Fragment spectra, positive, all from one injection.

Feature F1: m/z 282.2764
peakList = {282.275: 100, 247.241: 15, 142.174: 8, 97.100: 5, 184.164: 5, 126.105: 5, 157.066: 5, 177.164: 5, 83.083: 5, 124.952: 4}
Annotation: Tentative composition C18H36NO+. This scan alone may not settle the call. Elutes at 433 s.

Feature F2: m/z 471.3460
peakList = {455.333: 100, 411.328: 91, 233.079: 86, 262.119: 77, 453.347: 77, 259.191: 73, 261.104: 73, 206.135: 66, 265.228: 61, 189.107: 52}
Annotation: Tentative composition C30H47O4+. Elutes at 434 s.

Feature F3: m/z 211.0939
peakList = {149.060: (100, "C9H9O2+ (C2H6O2 lost)"), 105.032: (26, "C7H5O+ (C4H10O3 lost)"), 149.013: 15, 150.047: 15, 95.090: 14, 175.086: 4}
Annotation: [M+H]+ of C11H14O4; best candidate, uncertain: 2-(2-Hydroxyethoxy)ethyl benzoate, O=C(OCCOCCO)c1ccccc1. (p = 0.60). Elutes at 438 s.
Possible structures for C11H14O4 [M+H]+ (probability): 2-(2-Hydroxyethoxy)ethyl benzoate, O=C(OCCOCCO)c1ccccc1, p=0.60; not listed, p=0.40

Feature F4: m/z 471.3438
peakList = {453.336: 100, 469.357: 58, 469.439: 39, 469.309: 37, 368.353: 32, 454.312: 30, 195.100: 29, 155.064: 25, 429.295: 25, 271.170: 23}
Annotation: Losses from the precursor: H2O to 453.336, C3H6 to 429.295. Elutes at 440 s.

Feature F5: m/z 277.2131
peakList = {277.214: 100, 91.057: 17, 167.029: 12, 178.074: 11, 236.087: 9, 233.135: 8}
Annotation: Tentative composition C18H29O2+. This scan alone may not settle the call. Elutes at 441 s.

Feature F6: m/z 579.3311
peakList = {262.994: (100, "C8H8O8P+"), 180.988: (50, "C4H6O6P+"), 579.326: (50, "C28H52O10P+ precursor"), 234.998: (38, "C7H8O7P+"), 449.184: 25, 505.249: 18, 244.985: (15, "C8H6O7P+"), 319.052: 13, 375.119: 12, 191.009: (10, "C6H8O5P+")}
Annotation: Ion C28H52O10P+, likely [M+H]+ of C28H51O10P; structure open. This scan alone may not settle the call. (p = 0.76). Elutes at 444 s.
Possible structures for C28H51O10P [M+H]+ (probability): CCCCOC(=O)CC(C(=O)OCCCC)P(=O)(OCCCC)C(CC(=O)OCCCC)C(=O)OCCCC (in silico), p=0.13; not listed, p=0.87

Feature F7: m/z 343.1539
peakList = {163.074: (100, "C10H11O2+ from *CC(C)OC(=O)c1ccccc1"), 105.035: 22, 163.030: 15, 164.082: 10, 105.016: 7, 297.265: 7, 255.275: 5, 306.228: 5, 164.043: 5, 183.018: 4}
Annotation: [M+H]+ of C20H22O5, probably Di(propylene glycol) dibenzoate, CC(COCC(C)OC(=O)c1ccccc1)OC(=O)c1ccccc1. This scan alone may not settle the call. (p = 0.76). Elutes at 447 s.
Possible structures for C20H22O5 [M+H]+ (probability): Di(propylene glycol) dibenzoate, CC(COCC(C)OC(=O)c1ccccc1)OC(=O)c1ccccc1, p=0.76; 2-(2-benzoyloxypropoxy)propyl benzoate, CC(COC(=O)c1ccccc1)OCC(C)OC(=O)c1ccccc1, p=0.05; 3-(3-benzoyloxypropoxy)propyl benzoate, O=C(OCCCOCCCOC(=O)c1ccccc1)c1ccccc1, p=0.04; not listed, p=0.15

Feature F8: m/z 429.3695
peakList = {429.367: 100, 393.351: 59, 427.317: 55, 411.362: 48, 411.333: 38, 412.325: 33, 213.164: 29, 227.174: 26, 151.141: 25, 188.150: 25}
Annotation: Tentative composition C29H49O2+. Some main peaks are unassigned, so the spectrum may be mixed. Elutes at 448 s.

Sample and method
Source given for the study: environmental samples
Instrument: maXis
Run details: setting: semi-arid steppe facility; method: reverse phase C18, positive ESI, maXis II; material: soil swab near human cadaver; treatment: cadaver decomposition
Title: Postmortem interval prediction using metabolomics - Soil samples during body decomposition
